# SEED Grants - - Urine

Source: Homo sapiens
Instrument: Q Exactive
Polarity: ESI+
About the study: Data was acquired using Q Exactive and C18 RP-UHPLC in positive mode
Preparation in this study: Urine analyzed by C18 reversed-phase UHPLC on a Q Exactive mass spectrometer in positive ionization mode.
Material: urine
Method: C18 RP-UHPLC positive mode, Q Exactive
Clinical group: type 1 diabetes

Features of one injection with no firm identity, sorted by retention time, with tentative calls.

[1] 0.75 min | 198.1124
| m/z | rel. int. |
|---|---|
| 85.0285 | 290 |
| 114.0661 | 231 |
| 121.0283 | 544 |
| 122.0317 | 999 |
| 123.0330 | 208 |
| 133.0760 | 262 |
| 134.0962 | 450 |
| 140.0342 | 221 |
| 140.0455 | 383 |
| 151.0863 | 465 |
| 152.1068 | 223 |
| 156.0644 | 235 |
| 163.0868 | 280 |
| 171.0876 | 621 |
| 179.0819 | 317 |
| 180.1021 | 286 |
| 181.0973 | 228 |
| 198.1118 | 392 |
Best ion formula, uncertain: C10H16NO3+.

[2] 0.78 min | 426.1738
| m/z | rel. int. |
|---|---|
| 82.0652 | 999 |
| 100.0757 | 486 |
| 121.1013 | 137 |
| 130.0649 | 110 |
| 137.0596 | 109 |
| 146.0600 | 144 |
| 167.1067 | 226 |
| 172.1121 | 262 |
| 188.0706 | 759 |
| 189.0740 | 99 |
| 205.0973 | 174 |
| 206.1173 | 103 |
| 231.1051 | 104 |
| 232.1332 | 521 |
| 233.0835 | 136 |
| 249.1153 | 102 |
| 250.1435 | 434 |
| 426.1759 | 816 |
Neutral losses: C6H8O6 to 250.1435. Fragments with one fitting formula: 172.1121 C12H14N+, 130.0649 C9H8N+, 121.1013 C9H13+, 100.0757 C5H10NO+, 82.0652 C5H8N+. No confident formula. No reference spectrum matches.

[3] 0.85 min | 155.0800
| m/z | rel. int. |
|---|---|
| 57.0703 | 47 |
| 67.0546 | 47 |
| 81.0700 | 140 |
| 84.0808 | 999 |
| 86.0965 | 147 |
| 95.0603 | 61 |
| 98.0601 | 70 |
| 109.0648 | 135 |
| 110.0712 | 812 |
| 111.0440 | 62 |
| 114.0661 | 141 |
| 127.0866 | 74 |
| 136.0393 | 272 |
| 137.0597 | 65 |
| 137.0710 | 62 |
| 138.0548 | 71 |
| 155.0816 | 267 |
Best ion formula, uncertain: C7H11N2O2+.

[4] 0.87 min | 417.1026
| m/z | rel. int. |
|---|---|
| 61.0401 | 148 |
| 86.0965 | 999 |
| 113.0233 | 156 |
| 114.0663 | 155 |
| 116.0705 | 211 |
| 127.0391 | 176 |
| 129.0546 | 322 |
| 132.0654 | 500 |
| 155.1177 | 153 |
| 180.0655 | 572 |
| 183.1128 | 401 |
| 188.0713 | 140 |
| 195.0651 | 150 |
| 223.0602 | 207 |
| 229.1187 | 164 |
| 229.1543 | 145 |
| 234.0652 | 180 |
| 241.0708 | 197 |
Neutral losses: C6H8O6 to 241.0708. Fragments with one fitting formula: 132.0654 C5H10NO3+, 129.0546 C6H9O3+, 127.0391 C6H7O3+, 116.0705 C5H10NO2+, 114.0663 C4H8N3O+, 113.0233 C5H5O3+, 86.0965 C5H12N+. Possible markers: 86.0965 (leucine or isoleucine immonium). Candidate ion formulas, none certain: C14H23N2NaO9P+ 0.38. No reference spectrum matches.

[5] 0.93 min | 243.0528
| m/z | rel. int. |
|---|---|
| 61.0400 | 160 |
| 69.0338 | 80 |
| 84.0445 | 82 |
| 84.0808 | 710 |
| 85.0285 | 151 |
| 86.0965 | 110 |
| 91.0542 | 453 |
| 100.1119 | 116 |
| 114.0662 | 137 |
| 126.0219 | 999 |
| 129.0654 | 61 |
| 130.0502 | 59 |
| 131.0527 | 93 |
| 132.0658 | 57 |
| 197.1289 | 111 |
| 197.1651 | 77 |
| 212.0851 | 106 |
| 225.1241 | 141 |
Fragments with one fitting formula: 130.0502 C5H8NO3+, 129.0654 C5H9N2O2+, 114.0662 C4H8N3O+, 91.0542 C7H7+, 85.0285 C4H5O2+, 84.0808 C5H10N+, 84.0445 C4H6NO+, 69.0338 C4H5O+. Possible markers: 91.0542 (benzyl or tropylium), 84.0808 (lysine or pipecolate immonium). Candidate ion formulas, none certain: C10H12ClN2O3+ 0.17. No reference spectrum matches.

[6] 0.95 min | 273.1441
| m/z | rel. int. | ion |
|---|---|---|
| 60.0813 | 204 | C3H10N+ |
| 61.0401 | 143 |  |
| 71.0494 | 135 | C4H7O+ |
| 81.0698 | 158 | C6H9+ (loss of C6H12N2O5) |
| 84.0444 | 439 | C4H6NO+ (loss of C8H15NO4) |
| 84.0809 | 140 | C5H10N+ (loss of C7H11NO5) |
| 85.0284 | 869 | C4H5O2+ (loss of C8H16N2O3) |
| 85.0648 | 845 | C5H9O+ (loss of C7H12N2O4) |
| 101.0709 | 351 | C4H9N2O+ (loss of C8H12O4) |
| 109.0648 | 260 | C7H9O+ (loss of C5H12N2O4) |
| 127.0753 | 800 | C7H11O2+ (loss of C5H10N2O3) |
| 129.0656 | 354 | C5H9N2O2+ (loss of C7H12O3) |
| 130.0498 | 999 | C5H8NO3+ (loss of C7H13NO2) |
| 141.0006 | 186 |  |
| 144.1018 | 681 | C7H14NO2+ (loss of C5H7NO3) |
| 147.0764 | 345 | C5H11N2O3+ (loss of C7H10O2) |
| 255.1340 | 212 | C12H19N2O4+ (loss of H2O) |
| 273.1462 | 216 | precursor |
C12H21N2O5+; most likely C12H20N2O5 as [M+H]+. No structure assigned. (p = 0.84)

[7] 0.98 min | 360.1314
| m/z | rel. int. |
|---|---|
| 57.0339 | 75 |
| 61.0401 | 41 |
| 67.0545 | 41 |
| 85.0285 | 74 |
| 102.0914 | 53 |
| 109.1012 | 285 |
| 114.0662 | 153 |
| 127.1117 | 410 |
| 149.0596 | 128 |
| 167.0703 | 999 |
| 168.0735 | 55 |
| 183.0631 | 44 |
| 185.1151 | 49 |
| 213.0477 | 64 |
Fragments with one fitting formula: 127.1117 C8H15O+, 114.0662 C4H8N3O+, 109.1012 C8H13+, 102.0914 C5H12NO+, 85.0285 C4H5O2+, 57.0339 C3H5O+. No confident formula. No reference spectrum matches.

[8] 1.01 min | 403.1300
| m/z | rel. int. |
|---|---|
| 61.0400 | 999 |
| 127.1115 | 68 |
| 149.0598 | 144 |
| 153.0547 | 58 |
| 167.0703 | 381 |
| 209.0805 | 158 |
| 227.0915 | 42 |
Fragments with one fitting formula: 153.0547 C8H9O3+. Candidate ion formulas, none certain: C14H24N2NaO10+ 0.11. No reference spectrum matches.

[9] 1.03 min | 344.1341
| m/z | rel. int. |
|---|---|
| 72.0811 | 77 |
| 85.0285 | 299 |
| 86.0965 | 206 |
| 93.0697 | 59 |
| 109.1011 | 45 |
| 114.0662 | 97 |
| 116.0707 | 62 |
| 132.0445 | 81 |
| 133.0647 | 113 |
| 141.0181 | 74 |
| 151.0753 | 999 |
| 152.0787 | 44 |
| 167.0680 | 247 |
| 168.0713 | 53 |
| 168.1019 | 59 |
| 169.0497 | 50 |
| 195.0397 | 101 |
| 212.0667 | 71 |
Fragments with one fitting formula: 116.0707 C5H10NO2+, 114.0662 C4H8N3O+, 93.0697 C7H9+, 86.0965 C5H12N+, 85.0285 C4H5O2+, 72.0811 C4H10N+. Possible markers: 86.0965 (leucine or isoleucine immonium). Candidate ion formulas, none certain: C12H24N3NaO5P+ 0.14. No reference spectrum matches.

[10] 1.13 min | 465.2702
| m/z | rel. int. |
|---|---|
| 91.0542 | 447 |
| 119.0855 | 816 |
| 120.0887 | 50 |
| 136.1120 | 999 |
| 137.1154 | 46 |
Fragments with one fitting formula: 136.1120 C9H14N+, 119.0855 C9H11+, 91.0542 C7H7+. Possible markers: 91.0542 (benzyl or tropylium). Candidate ion formulas, none certain: C23H37N4O6+ 0.18. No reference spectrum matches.

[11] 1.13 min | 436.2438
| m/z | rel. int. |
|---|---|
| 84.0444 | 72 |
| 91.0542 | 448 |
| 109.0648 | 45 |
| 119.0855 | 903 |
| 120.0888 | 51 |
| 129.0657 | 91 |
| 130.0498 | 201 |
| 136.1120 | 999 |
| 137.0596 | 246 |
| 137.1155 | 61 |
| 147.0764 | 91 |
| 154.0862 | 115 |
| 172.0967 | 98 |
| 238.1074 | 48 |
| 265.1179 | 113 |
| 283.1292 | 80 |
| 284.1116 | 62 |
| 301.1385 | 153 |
Fragments with one fitting formula: 172.0967 C8H14NO3+, 154.0862 C8H12NO2+, 147.0764 C5H11N2O3+, 136.1120 C9H14N+, 130.0498 C5H8NO3+, 129.0657 C5H9N2O2+, 119.0855 C9H11+, 91.0542 C7H7+, 84.0444 C4H6NO+. Possible markers: 91.0542 (benzyl or tropylium). Candidate ion formulas, none certain: C22H34N3O6+ 0.50. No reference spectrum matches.

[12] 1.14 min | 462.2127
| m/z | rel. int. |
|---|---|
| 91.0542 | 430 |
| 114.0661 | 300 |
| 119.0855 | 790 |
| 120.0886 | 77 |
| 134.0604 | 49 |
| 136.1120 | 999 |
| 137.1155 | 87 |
Fragments with one fitting formula: 136.1120 C9H14N+, 119.0855 C9H11+, 114.0661 C4H8N3O+, 91.0542 C7H7+. Possible markers: 91.0542 (benzyl or tropylium). Candidate ion formulas, none certain: C25H28N5O4+ 0.30. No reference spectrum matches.

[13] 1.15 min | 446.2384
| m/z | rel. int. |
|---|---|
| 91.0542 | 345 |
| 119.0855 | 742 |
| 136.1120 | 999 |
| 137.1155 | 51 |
Candidate ion formulas, none certain: C21H36NO9+ 0.68. The first would be C21H32O9 as [M+NH4]+. Under C21H36NO9+: main product ions: 119.0855 C9H11+, 91.0542 C7H7+. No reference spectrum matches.

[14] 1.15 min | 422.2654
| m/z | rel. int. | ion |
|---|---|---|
| 84.0444 | 214 | C4H6NO+ |
| 91.0542 | 545 | C7H7+ |
| 95.0855 | 240 | C7H11+ |
| 99.0804 | 565 | C6H11O+ |
| 101.0709 | 185 | C4H9N2O+ |
| 119.0855 | 947 | C9H11+ |
| 123.0803 | 318 | C8H11O+ |
| 129.0657 | 411 | C5H9N2O2+ |
| 130.0498 | 774 | C5H8NO3+ |
| 136.1120 | 999 | C9H14N+ |
| 137.1150 | 87 |  |
| 141.0909 | 446 | C8H13O2+ |
| 147.0763 | 448 | C5H11N2O3+ |
| 158.1176 | 313 | C8H16NO2+ |
| 252.1232 | 85 | C13H18NO4+ (loss of C9H18N2O) |
| 269.1490 | 267 | C13H21N2O4+ (loss of C9H15NO) |
| 270.1320 | 123 |  |
| 287.1594 | 810 | C13H23N2O5+ (loss of C9H13N) |
Best ion formula, uncertain: C22H36N3O5+. (p = 0.63)

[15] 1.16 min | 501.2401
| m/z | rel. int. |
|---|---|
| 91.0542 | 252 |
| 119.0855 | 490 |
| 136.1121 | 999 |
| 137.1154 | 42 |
Fragments with one fitting formula: 136.1121 C9H14N+, 119.0855 C9H11+, 91.0542 C7H7+. Possible markers: 91.0542 (benzyl or tropylium). Candidate ion formulas, none certain: C18H37N4O12+ 0.09. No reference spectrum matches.

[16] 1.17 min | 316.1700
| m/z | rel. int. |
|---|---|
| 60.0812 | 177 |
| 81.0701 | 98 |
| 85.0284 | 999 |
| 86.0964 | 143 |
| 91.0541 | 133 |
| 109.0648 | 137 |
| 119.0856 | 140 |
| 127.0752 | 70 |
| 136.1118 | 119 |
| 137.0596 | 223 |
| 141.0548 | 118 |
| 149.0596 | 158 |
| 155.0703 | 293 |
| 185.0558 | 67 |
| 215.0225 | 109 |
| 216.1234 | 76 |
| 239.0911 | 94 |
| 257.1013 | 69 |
Fragments with one fitting formula: 155.0703 C8H11O3+, 141.0548 C7H9O3+, 136.1118 C9H14N+, 127.0752 C7H11O2+, 119.0856 C9H11+, 109.0648 C7H9O+, 91.0541 C7H7+, 86.0964 C5H12N+, 85.0284 C4H5O2+, 81.0701 C6H9+, 60.0812 C3H10N+. Possible markers: 85.0284 (the acylcarnitine marker). No confident formula. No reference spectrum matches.

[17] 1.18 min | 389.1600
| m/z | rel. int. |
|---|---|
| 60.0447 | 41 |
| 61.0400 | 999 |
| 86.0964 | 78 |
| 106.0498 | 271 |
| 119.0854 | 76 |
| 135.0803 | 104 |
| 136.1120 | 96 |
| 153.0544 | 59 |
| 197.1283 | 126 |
Candidate ion formulas, none certain: C22H21N4O3+ 0.60. The first would be C22H20N4O3 as [M+H]+. Under C22H21N4O3+: assigned ions: 153.0544 C8H9O3+, 136.1120 C9H14N+, 135.0803 C9H11O+, 119.0854 C9H11+, 106.0498 C3H8NO3+, 86.0964 C5H12N+, 60.0447 C2H6NO+. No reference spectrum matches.

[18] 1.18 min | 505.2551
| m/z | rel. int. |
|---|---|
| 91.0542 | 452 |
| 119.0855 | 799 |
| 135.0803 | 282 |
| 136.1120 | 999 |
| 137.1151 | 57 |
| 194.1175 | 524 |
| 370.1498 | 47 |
Fragments with one fitting formula: 136.1120 C9H14N+, 135.0803 C9H11O+, 119.0855 C9H11+, 91.0542 C7H7+. Possible markers: 91.0542 (benzyl or tropylium). No confident formula. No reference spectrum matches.

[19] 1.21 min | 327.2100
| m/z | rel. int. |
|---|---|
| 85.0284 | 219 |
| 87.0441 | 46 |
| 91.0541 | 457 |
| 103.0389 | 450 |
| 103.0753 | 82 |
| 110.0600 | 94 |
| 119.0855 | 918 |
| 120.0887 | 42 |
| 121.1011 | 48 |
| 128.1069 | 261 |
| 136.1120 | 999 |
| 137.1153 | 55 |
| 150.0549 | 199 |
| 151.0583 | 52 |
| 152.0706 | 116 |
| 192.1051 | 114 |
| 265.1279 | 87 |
Fragments with one fitting formula: 152.0706 C8H10NO2+, 136.1120 C9H14N+, 128.1069 C7H14NO+, 119.0855 C9H11+, 110.0600 C6H8NO+, 103.0753 C5H11O2+, 103.0389 C4H7O3+, 91.0541 C7H7+, 85.0284 C4H5O2+. Possible markers: 91.0541 (benzyl or tropylium). Candidate ion formulas, none certain: C17H31N2O2S+ 0.09. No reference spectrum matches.

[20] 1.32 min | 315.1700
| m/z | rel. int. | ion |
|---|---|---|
| 85.0284 | 192 | C4H5O2+ |
| 91.0542 | 609 | C7H7+ |
| 119.0855 | 999 | C9H11+ (loss of C9H12N2O3) |
| 120.0887 | 50 |  |
| 136.1120 | 833 | C9H14N+ (loss of C9H9NO3) |
| 137.0596 | 66 | C8H9O2+ (loss of C10H14N2O) |
| 137.1154 | 43 |  |
| 155.0702 | 47 | C8H11O3+ (loss of C10H12N2) |
C18H23N2O3+; most likely C18H22N2O3 as [M+H]+. No structure assigned. (p = 0.82)

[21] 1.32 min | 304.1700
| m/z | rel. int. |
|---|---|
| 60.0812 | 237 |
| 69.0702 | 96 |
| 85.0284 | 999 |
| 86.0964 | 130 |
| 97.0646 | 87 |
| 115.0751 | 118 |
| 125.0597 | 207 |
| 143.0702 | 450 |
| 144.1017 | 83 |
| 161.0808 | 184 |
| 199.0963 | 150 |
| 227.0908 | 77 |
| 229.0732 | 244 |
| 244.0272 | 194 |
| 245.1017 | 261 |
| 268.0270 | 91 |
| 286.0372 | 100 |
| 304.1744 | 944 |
Fragments with one fitting formula: 144.1017 C7H14NO2+, 143.0702 C7H11O3+, 125.0597 C7H9O2+, 97.0646 C6H9O+, 86.0964 C5H12N+, 85.0284 C4H5O2+, 69.0702 C5H9+, 60.0812 C3H10N+. Possible markers: 85.0284 (the acylcarnitine marker). No confident formula. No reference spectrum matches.

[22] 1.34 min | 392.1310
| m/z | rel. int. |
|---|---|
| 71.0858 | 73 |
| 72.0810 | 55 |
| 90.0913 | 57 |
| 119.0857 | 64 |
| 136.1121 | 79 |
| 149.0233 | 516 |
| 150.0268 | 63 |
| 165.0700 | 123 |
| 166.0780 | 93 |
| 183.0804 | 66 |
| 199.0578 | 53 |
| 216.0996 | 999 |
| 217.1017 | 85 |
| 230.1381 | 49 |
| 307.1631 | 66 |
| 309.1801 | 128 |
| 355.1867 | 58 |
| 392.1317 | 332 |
Neutral losses: C6H8O6 to 216.0996. Fragments with one fitting formula: 136.1121 C9H14N+, 119.0857 C9H11+, 90.0913 C4H12NO+, 72.0810 C4H10N+, 71.0858 C5H11+. No confident formula. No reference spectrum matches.

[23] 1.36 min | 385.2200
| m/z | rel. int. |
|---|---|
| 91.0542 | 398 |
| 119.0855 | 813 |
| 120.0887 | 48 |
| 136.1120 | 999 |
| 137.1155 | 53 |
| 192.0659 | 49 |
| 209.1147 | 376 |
Fragments with one fitting formula: 136.1120 C9H14N+, 119.0855 C9H11+, 91.0542 C7H7+. Possible markers: 91.0542 (benzyl or tropylium). No confident formula. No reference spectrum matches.

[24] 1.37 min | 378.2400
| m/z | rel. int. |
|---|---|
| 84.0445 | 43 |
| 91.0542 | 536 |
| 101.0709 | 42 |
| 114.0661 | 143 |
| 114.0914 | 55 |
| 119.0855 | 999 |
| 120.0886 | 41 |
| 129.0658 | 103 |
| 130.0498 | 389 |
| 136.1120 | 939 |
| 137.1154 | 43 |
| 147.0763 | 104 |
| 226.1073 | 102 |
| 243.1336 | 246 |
Fragments with one fitting formula: 147.0763 C5H11N2O3+, 136.1120 C9H14N+, 130.0498 C5H8NO3+, 129.0658 C5H9N2O2+, 119.0855 C9H11+, 114.0914 C6H12NO+, 114.0661 C4H8N3O+, 91.0542 C7H7+. Possible markers: 91.0542 (benzyl or tropylium). No confident formula. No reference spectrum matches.

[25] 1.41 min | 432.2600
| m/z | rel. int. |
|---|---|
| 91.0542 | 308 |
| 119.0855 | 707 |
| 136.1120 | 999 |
Fragments with one fitting formula: 136.1120 C9H14N+, 119.0855 C9H11+, 91.0542 C7H7+. Possible markers: 91.0542 (benzyl or tropylium). Candidate ion formulas, none certain: C21H38NO8+ 0.08. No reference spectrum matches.
